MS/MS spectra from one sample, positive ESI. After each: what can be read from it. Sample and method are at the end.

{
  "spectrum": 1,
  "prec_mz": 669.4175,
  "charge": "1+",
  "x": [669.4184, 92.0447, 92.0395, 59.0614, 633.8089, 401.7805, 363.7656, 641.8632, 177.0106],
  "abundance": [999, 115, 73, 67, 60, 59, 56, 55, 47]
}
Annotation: Ion formula C34H62NaO11+; adduct and structure open. This ion alone may not settle the call. tR 10.8 min.

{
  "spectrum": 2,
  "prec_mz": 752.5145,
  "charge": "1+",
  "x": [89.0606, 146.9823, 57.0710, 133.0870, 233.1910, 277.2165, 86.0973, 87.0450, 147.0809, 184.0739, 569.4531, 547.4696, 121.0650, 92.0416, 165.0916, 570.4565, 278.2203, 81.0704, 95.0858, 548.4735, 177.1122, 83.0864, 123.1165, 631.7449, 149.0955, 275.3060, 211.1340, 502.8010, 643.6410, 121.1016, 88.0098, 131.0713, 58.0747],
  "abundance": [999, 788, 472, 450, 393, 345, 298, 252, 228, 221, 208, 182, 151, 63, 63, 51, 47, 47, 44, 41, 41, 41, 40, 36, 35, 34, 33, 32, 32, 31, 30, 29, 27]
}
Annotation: Ion formula C38H74NO13+; adduct and structure open. A better scan would help confirm this. tR 10.8 min.
Assigned peaks: 57.0710 = C4H9+ | 81.0704 = C6H9+ | 83.0864 = C6H11+ | 87.0450 = C4H7O2+ | 89.0606 = C4H9O2+ | 95.0858 = C7H11+ | 121.0650 = C8H9O+ | 133.0870 = C6H13O3+ | 147.0809 = C10H11O+ | 165.0916 = C10H13O2+ | 177.1122 = C8H17O4+ | 184.0739 = C9H12O4+• | 233.1910 = C16H25O+ | 277.2165 = C18H29O2+

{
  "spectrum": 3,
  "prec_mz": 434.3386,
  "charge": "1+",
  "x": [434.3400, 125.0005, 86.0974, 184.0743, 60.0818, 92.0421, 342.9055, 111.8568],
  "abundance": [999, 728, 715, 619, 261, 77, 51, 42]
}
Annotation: C23H49NO4P+; most likely C23H48NO4P as [M+H]+. No structure assigned. tR 10.8 min.
Ranked candidates for C23H48NO4P [M+H]+: 30% oleylphosphocholine, CCCCCCCCC=CCCCCCCCCOP(=O)([O-])OCC[N+](C)(C)C | 70% something else
Assigned peaks: 60.0818 = C3H10N+ | 86.0974 = C5H12N+ | 125.0005 = C2H6O4P+ | 184.0743 = C5H15NO4P+ | 434.3400 = C23H49NO4P+ precursor

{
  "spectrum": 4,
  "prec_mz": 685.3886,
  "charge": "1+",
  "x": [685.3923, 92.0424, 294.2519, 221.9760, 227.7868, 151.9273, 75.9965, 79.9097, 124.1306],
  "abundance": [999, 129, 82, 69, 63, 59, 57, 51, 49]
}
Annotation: Tentative composition C34H62KO11+. This ion alone may not settle the call. tR 10.8 min.

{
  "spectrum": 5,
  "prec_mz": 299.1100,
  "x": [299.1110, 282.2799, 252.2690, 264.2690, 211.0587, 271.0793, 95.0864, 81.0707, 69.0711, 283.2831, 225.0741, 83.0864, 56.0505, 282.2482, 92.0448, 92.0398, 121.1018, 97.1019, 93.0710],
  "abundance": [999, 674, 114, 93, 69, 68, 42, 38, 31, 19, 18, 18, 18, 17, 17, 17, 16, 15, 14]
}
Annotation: Ion formula C12H20NaO7+; adduct and structure open. tR 10.7 min.

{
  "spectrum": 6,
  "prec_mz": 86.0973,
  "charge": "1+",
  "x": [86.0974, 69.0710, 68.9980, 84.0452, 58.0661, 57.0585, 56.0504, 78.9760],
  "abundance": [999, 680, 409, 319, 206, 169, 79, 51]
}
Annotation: Neutral losses: NH3 to 69.0710, C2H4 to 58.0661. Low-mass fragments fit 69.0710 C5H9+, 58.0661 C3H8N+, 56.0504 C3H6N+. tR 10.8 min.

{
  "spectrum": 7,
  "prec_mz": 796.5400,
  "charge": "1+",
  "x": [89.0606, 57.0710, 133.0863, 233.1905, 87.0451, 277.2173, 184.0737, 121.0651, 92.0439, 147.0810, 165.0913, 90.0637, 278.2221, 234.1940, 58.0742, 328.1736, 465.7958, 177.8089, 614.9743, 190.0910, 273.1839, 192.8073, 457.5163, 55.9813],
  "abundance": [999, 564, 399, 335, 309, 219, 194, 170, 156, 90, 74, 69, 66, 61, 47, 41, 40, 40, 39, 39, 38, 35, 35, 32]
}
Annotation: C40H78NO14+; most likely C40H74O14 as [M+NH4]+. No structure assigned. tR 10.7 min.
Ranked candidates for C40H74O14 [M+NH4]+: 49% Triton X-100.13, CC(C)(C)CC(C)(C)c1ccc(OCCOCCOCCOCCOCCOCCOCCOCCOCCOCCOCCOCCOCCO)cc1 | 20% CCCCCCCCc1ccc(OCCOCCOCCOCCOCCOCCOCCOCCOCCOCCOCCOCCOCCO)cc1 | 31% something else
Assigned peaks: 57.0710 = C4H9+ | 87.0451 = C4H7O2+ | 89.0606 = C4H9O2+ | 121.0651 = C8H9O+ | 133.0863 = C6H13O3+ | 147.0810 = C10H11O+ | 165.0913 = C10H13O2+ | 184.0737 = C9H12O4+• | 233.1905 = C16H25O+ | 277.2173 = C18H29O2+

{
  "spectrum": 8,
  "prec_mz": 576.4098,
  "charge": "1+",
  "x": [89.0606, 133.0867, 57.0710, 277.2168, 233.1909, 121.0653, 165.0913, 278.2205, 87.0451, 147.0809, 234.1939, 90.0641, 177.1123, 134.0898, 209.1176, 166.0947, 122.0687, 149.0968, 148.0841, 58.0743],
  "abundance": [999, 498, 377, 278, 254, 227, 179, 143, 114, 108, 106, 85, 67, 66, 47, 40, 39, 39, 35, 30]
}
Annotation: Likely Anapoe-X-114, CC(C)(C)CC(C)(C)c1ccc(OCCOCCOCCOCCOCCOCCOCCOCCO)cc1 (C30H54O9, [M+NH4]+). tR 10.9 min.
Ranked candidates for C30H54O9 [M+NH4]+: 72% Anapoe-X-114, CC(C)(C)CC(C)(C)c1ccc(OCCOCCOCCOCCOCCOCCOCCOCCO)cc1 | 28% something else
Assigned peaks: 57.0710 = C4H9+ (*C(C)(C)C) | 87.0451 = C4H7O2+ | 89.0606 = C4H9O2+ (*CCOCCO) | 121.0653 = C8H9O+ | 133.0867 = C6H13O3+ (*CCOCCOCCO) | 147.0809 = C10H11O+ | 165.0913 = C10H13O2+ | 177.1123 = C8H17O4+ (*CCOCCOCCOCCO) | 209.1176 = C12H17O3+ | 233.1909 = C16H25O+ (*CCOc1ccc(C(C)(C)CC(C)(C)C)cc1) | 277.2168 = C18H29O2+ (*CCOCCOc1ccc(C(C)(C)CC(C)(C)C)cc1)

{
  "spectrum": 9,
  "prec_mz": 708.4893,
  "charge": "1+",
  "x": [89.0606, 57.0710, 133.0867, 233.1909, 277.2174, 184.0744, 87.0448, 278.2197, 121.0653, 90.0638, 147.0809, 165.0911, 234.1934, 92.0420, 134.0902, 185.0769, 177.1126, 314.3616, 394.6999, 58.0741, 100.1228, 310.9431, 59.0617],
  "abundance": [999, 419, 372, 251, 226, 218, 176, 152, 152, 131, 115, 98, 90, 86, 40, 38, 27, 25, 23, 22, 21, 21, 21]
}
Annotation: Likely Octoxynol-11, CC(C)(C)CC(C)(C)c1ccc(OCCOCCOCCOCCOCCOCCOCCOCCOCCOCCOCCO)cc1 (C36H66O12, [M+NH4]+). tR 10.8 min.
Ranked candidates for C36H66O12 [M+NH4]+: 75% Octoxynol-11, CC(C)(C)CC(C)(C)c1ccc(OCCOCCOCCOCCOCCOCCOCCOCCOCCOCCOCCO)cc1 | 3% CCCCCCCCc1ccc(OCCOCCOCCOCCOCCOCCOCCOCCOCCOCCOCCO)cc1 | 22% something else
Assigned peaks: 57.0710 = C4H9+ (*C(C)(C)C) | 87.0448 = C4H7O2+ | 89.0606 = C4H9O2+ (*CCOCCO) | 121.0653 = C8H9O+ | 133.0867 = C6H13O3+ (*CCOCCOCCO) | 147.0809 = C10H11O+ | 165.0911 = C10H13O2+ | 184.0744 = C9H12O4+• | 233.1909 = C16H25O+ (*CCOc1ccc(C(C)(C)CC(C)(C)C)cc1) | 277.2174 = C18H29O2+ (*CCOCCOc1ccc(C(C)(C)CC(C)(C)C)cc1)

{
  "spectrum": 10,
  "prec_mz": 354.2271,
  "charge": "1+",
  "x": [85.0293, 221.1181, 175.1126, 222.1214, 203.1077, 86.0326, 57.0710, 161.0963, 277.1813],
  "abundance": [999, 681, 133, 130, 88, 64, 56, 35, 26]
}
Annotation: Formula candidates: C19H32NO5+ (score 0.79, explains 71%). Assuming C19H32NO5+: fragments: 221.1181 C13H17O3+, 175.1126 C12H15O+, 85.0293 C4H5O2+, 57.0710 C4H9+. tR 10.7 min.

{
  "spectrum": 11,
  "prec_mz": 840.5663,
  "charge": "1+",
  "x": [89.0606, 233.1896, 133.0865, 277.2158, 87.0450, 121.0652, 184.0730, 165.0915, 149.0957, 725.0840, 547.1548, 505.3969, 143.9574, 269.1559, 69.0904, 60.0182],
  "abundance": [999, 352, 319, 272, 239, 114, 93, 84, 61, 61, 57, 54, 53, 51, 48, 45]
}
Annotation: Likely Triton X-100.14, CC(C)(C)CC(C)(C)c1ccc(OCCOCCOCCOCCOCCOCCOCCOCCOCCOCCOCCOCCOCCOCCO)cc1 (C42H78O15, [M+NH4]+). Class: Benzene and substituted derivatives. tR 10.7 min.
Ranked candidates for C42H78O15 [M+NH4]+: 73% Triton X-100.14, CC(C)(C)CC(C)(C)c1ccc(OCCOCCOCCOCCOCCOCCOCCOCCOCCOCCOCCOCCOCCOCCO)cc1 | 3% CCCCCCCCc1ccc(OCCOCCOCCOCCOCCOCCOCCOCCOCCOCCOCCOCCOCCOCCO)cc1 | 24% something else
Assigned peaks: 87.0450 = C4H7O2+ | 89.0606 = C4H9O2+ (*CCOCCO) | 121.0652 = C8H9O+ | 133.0865 = C6H13O3+ (*CCOCCOCCO) | 165.0915 = C10H13O2+ | 269.1559 = C18H21O2+

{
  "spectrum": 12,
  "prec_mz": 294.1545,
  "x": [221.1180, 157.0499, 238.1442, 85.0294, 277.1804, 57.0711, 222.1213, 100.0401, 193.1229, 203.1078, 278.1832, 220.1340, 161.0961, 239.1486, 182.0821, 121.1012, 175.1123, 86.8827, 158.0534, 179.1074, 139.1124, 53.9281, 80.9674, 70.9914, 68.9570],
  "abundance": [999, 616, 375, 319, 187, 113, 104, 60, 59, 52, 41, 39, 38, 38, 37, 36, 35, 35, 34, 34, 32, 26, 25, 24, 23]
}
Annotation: Tentative composition C12H24NO7+. Some main peaks are unassigned, so the spectrum may be mixed. tR 10.7 min.

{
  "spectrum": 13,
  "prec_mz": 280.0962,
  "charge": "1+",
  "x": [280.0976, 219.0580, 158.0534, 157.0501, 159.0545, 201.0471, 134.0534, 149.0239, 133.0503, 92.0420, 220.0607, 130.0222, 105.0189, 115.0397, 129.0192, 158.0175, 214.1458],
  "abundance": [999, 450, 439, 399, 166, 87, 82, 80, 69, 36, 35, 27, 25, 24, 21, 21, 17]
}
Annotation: Low-mass fragments fit 115.0397 C5H7O3+, 105.0189 C3H5O4+. tR 10.8 min.

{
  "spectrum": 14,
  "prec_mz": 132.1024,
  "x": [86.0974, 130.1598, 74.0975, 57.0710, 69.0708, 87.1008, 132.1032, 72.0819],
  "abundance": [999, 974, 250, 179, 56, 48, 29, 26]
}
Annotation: [M+H]+ of C6H13NO2; a weak lead is Leucine, CC(C)CC(N)C(=O)O or something close to it. Class: Carboxylic acids and derivatives. tR 10.6 min.
Ranked candidates for C6H13NO2 [M+H]+: 52% Leucine, CC(C)CC(N)C(=O)O | 11% Isoleucine, CCC(C)C(N)C(=O)O | 3% Norleucine, CCCCC(N)C(=O)O | 34% something else
Assigned peaks: 57.0710 = C4H9+ (C2H5NO2 lost) | 69.0708 = C5H9+ (CH5NO2 lost) | 74.0975 = C4H12N+ (C2H2O2 lost) | 86.0974 = C5H12N+ (CH2O2 lost) | 132.1032 = C6H14NO2+ precursor

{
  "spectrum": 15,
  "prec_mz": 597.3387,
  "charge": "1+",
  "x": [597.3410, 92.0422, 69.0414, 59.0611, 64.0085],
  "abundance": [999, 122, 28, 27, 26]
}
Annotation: Ion formula C30H54KO9+; adduct and structure open. This ion alone may not settle the call. tR 10.9 min.

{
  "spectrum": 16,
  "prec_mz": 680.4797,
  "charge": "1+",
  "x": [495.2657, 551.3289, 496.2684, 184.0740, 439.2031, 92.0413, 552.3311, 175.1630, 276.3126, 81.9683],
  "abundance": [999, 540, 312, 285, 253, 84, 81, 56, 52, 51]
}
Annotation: Tentative composition C42H67NO4P+. tR 10.9 min.
Assigned peaks: 184.0740 = C5H15NO4P+ | 439.2031 = C26H32O4P+ | 495.2657 = C30H40O4P+ | 551.3289 = C34H48O4P+

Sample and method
Organism or sample type: Homo sapiens
Acquired on: Q Exactive
Sample: material: cultured cells
Dataset: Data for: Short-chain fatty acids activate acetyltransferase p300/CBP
